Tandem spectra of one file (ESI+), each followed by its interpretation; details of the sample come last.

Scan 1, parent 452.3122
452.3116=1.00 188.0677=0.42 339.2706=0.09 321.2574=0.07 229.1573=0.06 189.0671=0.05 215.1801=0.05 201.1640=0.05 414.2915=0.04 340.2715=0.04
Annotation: Tentative composition C27H43NNaO3+. A better scan would help confirm this. It comes off at 7.6 min.
Peaks:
- 201.1640 C15H21+
- 215.1801 C16H23+
- 229.1573 C16H21O+
- 321.2574 C24H33+
- 414.2915 C24H41NNaO3+ (loss of C3H2)
- 452.3116 C27H43NNaO3+ precursor

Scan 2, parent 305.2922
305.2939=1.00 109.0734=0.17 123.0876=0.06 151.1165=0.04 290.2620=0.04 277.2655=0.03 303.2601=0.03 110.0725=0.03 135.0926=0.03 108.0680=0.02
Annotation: Tentative composition C20H37N2+. A better scan would help confirm this. It comes off at 8.5 min.

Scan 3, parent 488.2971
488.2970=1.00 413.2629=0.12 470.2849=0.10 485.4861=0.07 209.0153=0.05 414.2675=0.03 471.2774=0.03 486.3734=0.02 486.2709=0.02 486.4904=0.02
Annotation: [M+Na]+ of C26H43NO6; a weak lead is glycocholic acid, CC(CCC(=O)NCC(=O)O)C1CCC2C3C(O)CC4CC(O)CCC4(C)C3CC(O)C12C or something close to it. It comes off at 8.5 min.

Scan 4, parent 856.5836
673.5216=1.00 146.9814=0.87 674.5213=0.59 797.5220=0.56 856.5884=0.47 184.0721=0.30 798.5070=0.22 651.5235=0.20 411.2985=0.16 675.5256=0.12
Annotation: A weak lead: PC 40:6, C48H84NO8P, [M+Na]+. A better scan would help confirm this. It comes off at 8.5 min.
Peaks:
- 146.9814 C2H5NaO4P+
- 798.5070 C44H74NNaO8P+ (loss of C4H10)

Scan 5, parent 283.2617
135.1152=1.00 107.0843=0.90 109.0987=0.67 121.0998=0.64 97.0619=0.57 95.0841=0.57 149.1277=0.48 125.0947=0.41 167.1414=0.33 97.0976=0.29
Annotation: Likely the lipid FA 18:1 (C18H34O2, [M+H]+). Some main peaks are unassigned, so the spectrum may be mixed. It comes off at 7.7 min.

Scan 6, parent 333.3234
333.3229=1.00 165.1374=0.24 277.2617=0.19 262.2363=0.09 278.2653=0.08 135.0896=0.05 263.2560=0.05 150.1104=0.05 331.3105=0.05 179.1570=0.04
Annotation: Tentative composition C22H41N2+. A better scan would help confirm this. It comes off at 8.8 min.
Peaks:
- 135.0896 C8H11N2+
- 165.1374 C10H17N2+
- 277.2617 C18H33N2+ (loss of C4H8)
- 333.3229 C22H41N2+ precursor

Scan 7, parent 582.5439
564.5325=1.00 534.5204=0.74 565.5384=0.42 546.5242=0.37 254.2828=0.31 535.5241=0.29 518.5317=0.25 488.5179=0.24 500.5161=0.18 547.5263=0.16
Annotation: Likely formula C36H71NO4 ([M+H]+, ion C36H72NO4+). A better scan would help confirm this. It comes off at 8.6 min.
Peaks:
- 254.2828 C17H36N+
- 488.5179 C34H66N+ (loss of C2H6O4)
- 500.5161 C35H66N+ (loss of CH6O4)
- 534.5204 C35H68NO2+ (loss of CH4O2)
- 546.5242 C36H68NO2+ (loss of 2 H2O)
- 564.5325 C36H70NO3+ (loss of H2O)

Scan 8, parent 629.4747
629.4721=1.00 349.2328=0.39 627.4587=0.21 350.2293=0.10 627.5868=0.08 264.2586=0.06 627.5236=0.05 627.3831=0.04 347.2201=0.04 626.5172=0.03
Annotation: Tentative composition C37H66NaO6+. This ion alone may not settle the call. It comes off at 8.6 min.

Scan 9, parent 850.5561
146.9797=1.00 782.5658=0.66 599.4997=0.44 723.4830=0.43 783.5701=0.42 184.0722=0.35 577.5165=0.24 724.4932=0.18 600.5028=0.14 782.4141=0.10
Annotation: Tentative composition C45H82NNaO10P+. This ion alone may not settle the call. It comes off at 8.7 min.
Peaks:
- 146.9797 C2H5NaO4P+

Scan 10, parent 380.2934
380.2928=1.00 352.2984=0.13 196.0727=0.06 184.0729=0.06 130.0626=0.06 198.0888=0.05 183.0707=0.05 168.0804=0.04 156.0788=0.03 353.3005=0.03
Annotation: Mass differences fit CO to 352.2984. Tentative formulas, best first: C19H43NO4P+ 0.10. It comes off at 8.3 min.

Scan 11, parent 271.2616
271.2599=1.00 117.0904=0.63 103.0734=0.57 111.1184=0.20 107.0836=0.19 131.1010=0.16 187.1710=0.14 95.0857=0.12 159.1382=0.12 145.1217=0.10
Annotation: Likely formula C17H34O2 ([M+H]+, ion C17H35O2+). Likely class: Fatty Acyls. It comes off at 8.3 min.
Peaks:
- 95.0857 C7H11+
- 103.0734 C5H11O2+
- 107.0836 C8H11+
- 117.0904 C6H13O2+
- 145.1217 C8H17O2+
- 159.1382 C9H19O2+
- 271.2599 C17H35O2+ precursor
Possible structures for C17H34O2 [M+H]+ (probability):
- Methyl hexadecanoate, CCCCCCCCCCCCCCCC(=O)OC 30%
- methyl 9,13-dimethyltetradecanoate, COC(=O)CCCCCCCC(C)CCCC(C)C 4%
- none of these 66%

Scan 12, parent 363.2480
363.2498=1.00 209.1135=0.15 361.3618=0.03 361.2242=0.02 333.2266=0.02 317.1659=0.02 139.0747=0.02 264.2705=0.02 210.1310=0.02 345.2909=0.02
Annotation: Tentative composition C20H36NaO4+. A better scan would help confirm this. It comes off at 7.0 min.

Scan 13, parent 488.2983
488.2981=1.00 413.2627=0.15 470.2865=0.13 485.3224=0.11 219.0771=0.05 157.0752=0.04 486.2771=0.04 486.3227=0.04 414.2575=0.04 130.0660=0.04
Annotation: Tentative composition C26H43NNaO6+. It comes off at 7.8 min.
Peaks:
- 413.2627 C24H38NaO4+ (loss of C2H5NO2)
- 470.2865 C26H41NNaO5+ (loss of H2O)
- 488.2981 C26H43NNaO6+ precursor

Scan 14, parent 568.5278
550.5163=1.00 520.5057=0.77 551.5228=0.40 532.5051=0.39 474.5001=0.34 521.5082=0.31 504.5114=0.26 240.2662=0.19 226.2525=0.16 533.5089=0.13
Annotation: Likely formula C35H69NO4 ([M+H]+, ion C35H70NO4+). It comes off at 8.3 min.
Peaks:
- 226.2525 C15H32N+
- 240.2662 C16H34N+
- 474.5001 C33H64N+ (loss of C2H6O4)
- 504.5114 C34H66NO+ (loss of CH2O2 + H2O)
- 520.5057 C34H66NO2+ (loss of CH4O2)
- 532.5051 C35H66NO2+ (loss of 2 H2O)
- 550.5163 C35H68NO3+ (loss of H2O)

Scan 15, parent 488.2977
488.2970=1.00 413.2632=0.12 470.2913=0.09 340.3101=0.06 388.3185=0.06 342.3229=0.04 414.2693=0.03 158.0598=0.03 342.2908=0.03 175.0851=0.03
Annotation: Tentative composition C26H43NNaO6+. It comes off at 7.9 min.

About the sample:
Source given for the study: animalia
MS platform: maXis
Preparation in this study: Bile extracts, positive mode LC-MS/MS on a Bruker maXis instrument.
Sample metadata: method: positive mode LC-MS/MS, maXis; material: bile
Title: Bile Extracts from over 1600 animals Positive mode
Keywords: Bile Acids, Animals, Bile Salts
